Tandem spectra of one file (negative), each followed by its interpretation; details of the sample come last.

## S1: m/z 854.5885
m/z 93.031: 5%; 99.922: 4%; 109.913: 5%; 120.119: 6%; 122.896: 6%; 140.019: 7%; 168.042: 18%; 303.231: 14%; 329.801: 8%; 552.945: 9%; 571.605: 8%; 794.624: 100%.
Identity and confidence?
Ion formula probably C47H85NO10P-. Some main peaks are unassigned, so the spectrum may be mixed. The spectrum may be mixed. It comes off at 456 s. Energy setting: 35.

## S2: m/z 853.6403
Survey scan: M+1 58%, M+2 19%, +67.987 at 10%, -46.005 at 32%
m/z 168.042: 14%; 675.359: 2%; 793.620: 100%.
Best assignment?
Ion formula probably C48H90N2O8P-. This scan alone may not settle the call. It comes off at 463 s. Energy setting: 35.
Annotated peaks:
- 168.042: C4H11NO4P-
- 793.620: C46H86N2O6P- (loss of C2H4O2)

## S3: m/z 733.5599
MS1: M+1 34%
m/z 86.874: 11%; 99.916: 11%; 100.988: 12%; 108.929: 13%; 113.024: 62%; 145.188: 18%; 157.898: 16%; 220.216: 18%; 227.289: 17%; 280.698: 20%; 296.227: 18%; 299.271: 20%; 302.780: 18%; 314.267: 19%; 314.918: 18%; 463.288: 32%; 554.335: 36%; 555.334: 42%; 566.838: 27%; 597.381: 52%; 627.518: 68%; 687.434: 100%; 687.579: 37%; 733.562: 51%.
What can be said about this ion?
Ion formula probably C44H77O8-. This scan alone may not settle the call. Some main peaks are unassigned, so the spectrum may be mixed. It comes off at 463 s. Energy setting: 35.

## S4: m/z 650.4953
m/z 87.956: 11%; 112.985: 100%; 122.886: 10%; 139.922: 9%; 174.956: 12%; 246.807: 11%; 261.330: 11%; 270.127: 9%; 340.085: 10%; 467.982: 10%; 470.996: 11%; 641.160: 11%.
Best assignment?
Tentatively the lipid Cer 34:1;O2 (C34H67NO3, [M+CF3COO]-). Another ion of the same compound would help confirm this. The spectrum may be mixed. It comes off at 461 s. Energy setting: 35.
Annotated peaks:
- 112.985: C2F3O2-

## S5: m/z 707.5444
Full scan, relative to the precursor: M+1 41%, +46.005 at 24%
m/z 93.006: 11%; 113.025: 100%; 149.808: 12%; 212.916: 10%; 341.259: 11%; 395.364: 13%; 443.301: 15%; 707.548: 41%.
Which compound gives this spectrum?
Ion formula probably C42H75O8-. This scan alone may not settle the call. It comes off at 458 s. Energy setting: 35.
Annotated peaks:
- 113.025: C5H5O3-
- 395.364: C29H47-
- 443.301: C24H43O7-
- 707.548: C42H75O8- precursor

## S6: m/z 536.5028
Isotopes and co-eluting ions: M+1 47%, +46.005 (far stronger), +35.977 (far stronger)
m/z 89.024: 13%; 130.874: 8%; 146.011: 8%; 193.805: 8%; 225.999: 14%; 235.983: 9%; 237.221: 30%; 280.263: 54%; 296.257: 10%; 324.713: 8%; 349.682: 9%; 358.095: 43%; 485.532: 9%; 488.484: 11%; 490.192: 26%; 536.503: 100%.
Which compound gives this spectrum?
Ion formula probably C34H66NO3-. This scan alone may not settle the call. It comes off at 462 s. Energy setting: 35.

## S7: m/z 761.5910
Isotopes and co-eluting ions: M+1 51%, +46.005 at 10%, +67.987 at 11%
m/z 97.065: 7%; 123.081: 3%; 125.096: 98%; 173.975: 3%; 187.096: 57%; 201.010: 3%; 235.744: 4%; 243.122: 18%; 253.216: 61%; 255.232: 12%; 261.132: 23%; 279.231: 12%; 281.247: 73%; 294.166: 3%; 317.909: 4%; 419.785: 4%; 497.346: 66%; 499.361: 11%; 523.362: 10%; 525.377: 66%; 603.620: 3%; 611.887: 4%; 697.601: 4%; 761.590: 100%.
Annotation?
Ion formula probably C46H81O8-. It comes off at 462 s. Energy setting: 35.
Annotated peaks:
- 97.065: C6H9O-
- 125.096: C8H13O-
- 187.096: C9H15O4-
- 243.122: C12H19O5-
- 253.216: C16H29O2-
- 255.232: C16H31O2-
- 261.132: C12H21O6-
- 279.231: C18H31O2-
- 281.247: C18H33O2-
- 497.346: C28H49O7-
- 499.361: C28H51O7-
- 523.362: C30H51O7-
- 525.377: C30H53O7-
- 761.590: C46H81O8- precursor

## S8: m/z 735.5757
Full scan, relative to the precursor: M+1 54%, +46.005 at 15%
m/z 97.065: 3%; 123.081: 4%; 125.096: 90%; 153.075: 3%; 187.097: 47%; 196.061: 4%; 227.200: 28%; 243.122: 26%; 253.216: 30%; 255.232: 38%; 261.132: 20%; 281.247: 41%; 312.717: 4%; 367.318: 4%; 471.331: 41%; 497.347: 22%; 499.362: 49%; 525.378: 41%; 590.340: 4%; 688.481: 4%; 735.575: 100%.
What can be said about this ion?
Likely formula C44H80O8 ([M-H]-, ion C44H79O8-). Likely class: Glycerolipids. It comes off at 456 s. Energy setting: 35.
Annotated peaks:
- 125.096: C8H13O-
- 187.097: C9H15O4-
- 227.200: C14H27O2-
- 243.122: C12H19O5-
- 253.216: C16H29O2-
- 255.232: C16H31O2-
- 261.132: C12H21O6-
- 281.247: C18H33O2-
- 367.318: C23H43O3-
- 471.331: C26H47O7-
- 497.347: C28H49O7-
- 499.362: C28H51O7-
- 525.378: C30H53O7-
- 735.575: C44H79O8- precursor

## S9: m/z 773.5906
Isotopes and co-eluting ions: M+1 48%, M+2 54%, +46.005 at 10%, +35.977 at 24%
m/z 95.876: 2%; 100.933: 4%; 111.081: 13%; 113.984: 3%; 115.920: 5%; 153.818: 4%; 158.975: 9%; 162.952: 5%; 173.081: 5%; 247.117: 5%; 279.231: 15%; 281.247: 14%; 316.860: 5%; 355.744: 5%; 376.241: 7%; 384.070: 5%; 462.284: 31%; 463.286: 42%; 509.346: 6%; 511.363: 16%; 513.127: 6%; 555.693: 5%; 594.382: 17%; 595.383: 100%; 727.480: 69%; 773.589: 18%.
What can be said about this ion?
Ion formula C47H81O8-; adduct and structure open. Some main peaks are unassigned, so the spectrum may be mixed. It comes off at 460 s. Energy setting: 35.

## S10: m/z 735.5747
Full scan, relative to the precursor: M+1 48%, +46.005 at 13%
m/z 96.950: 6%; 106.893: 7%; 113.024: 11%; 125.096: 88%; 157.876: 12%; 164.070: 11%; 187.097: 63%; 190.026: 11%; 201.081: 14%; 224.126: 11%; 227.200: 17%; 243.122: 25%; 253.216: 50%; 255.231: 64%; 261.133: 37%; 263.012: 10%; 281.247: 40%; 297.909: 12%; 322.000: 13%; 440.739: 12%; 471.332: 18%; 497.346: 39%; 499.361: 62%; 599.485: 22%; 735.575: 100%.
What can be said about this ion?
Likely formula C44H80O8 ([M-H]-, ion C44H79O8-). Likely class: Glycerolipids. It comes off at 462 s. Energy setting: 35.
Annotated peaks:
- 113.024: C5H5O3-
- 125.096: C8H13O-
- 187.097: C9H15O4-
- 227.200: C14H27O2-
- 243.122: C12H19O5-
- 253.216: C16H29O2-
- 255.231: C16H31O2-
- 261.133: C12H21O6-
- 281.247: C18H33O2-
- 471.332: C26H47O7-
- 497.346: C28H49O7-
- 499.361: C28H51O7-
- 599.485: C35H67O7-
- 735.575: C44H79O8- precursor

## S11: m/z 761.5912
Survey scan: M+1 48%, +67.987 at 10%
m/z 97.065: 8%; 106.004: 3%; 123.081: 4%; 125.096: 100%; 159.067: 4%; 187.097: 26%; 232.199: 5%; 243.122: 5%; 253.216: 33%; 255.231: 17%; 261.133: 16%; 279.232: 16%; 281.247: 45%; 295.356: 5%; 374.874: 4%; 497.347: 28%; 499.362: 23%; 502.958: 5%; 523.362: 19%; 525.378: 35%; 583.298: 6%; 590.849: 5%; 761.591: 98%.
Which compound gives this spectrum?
Ion formula probably C46H81O8-. It comes off at 456 s. Energy setting: 35.
Annotated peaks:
- 97.065: C6H9O-
- 123.081: C8H11O-
- 125.096: C8H13O-
- 159.067: C7H11O4-
- 187.097: C9H15O4-
- 243.122: C12H19O5-
- 253.216: C16H29O2-
- 255.231: C16H31O2-
- 261.133: C12H21O6-
- 279.232: C18H31O2-
- 281.247: C18H33O2-
- 497.347: C28H49O7-
- 499.362: C28H51O7-
- 523.362: C30H51O7-
- 525.378: C30H53O7-
- 761.591: C46H81O8- precursor

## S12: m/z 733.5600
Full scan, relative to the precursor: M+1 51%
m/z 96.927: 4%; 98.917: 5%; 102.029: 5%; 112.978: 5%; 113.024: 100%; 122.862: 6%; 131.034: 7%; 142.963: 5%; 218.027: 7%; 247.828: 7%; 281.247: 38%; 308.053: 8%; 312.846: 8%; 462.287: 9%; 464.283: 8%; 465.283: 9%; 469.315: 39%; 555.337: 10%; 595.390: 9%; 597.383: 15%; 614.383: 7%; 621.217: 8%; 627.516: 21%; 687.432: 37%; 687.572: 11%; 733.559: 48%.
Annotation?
Likely formula C44H78O8 ([M-H]-, ion C44H77O8-). Likely class: Glycerolipids. It comes off at 460 s. Energy setting: 35.
Annotated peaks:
- 113.024: C5H5O3-
- 131.034: C5H7O4-
- 281.247: C18H33O2-
- 465.283: C26H41O7-
- 469.315: C26H45O7-
- 627.516: C37H71O7-
- 733.559: C44H77O8- precursor

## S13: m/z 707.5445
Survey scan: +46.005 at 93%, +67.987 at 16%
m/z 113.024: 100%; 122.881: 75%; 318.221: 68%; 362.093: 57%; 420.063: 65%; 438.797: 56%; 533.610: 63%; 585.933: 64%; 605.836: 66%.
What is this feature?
Ion formula probably C42H75O8-. This scan alone may not settle the call. Some main peaks are unassigned, so the spectrum may be mixed. It comes off at 461 s. Energy setting: 35.

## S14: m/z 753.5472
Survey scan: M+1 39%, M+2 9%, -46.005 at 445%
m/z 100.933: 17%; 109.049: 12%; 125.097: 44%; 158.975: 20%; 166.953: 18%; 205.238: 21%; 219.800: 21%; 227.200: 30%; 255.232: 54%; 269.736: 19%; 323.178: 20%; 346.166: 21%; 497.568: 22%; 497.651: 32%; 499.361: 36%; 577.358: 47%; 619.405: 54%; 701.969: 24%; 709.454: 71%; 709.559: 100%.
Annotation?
Ion formula C43H77O10-; adduct and structure open. This scan alone may not settle the call. Some main peaks are unassigned, so the spectrum may be mixed. It comes off at 457 s. Energy setting: 35.

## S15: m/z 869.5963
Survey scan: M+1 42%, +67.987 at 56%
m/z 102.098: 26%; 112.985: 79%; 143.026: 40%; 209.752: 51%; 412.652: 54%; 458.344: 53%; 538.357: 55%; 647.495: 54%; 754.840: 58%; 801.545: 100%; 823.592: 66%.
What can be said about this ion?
Ion formula probably C45H87N2NaO10P-. Another ion of the same compound would help confirm this. It comes off at 460 s. Energy setting: 35.
Annotated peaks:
- 112.985: C2H2NaO4-
- 823.592: C44H85N2NaO8P- (loss of CH2O2)

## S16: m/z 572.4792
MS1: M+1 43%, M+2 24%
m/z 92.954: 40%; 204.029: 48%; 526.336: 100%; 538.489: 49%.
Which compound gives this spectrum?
Ion formula probably C34H67ClNO3-. Another ion of the same compound would help confirm this. Some main peaks are unassigned, so the spectrum may be mixed. It comes off at 459 s. Energy setting: 35.

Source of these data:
Source: Homo sapiens
Acquired on: Obitrap ID-X Tribrid
Method: HILIC, negative ESI, metabolomics
Decomposition stage: Fresh
Material: tibial bone
Time: 2-10 days (fresh, pre-placement)
Clinical group: deceased body donor
Dataset: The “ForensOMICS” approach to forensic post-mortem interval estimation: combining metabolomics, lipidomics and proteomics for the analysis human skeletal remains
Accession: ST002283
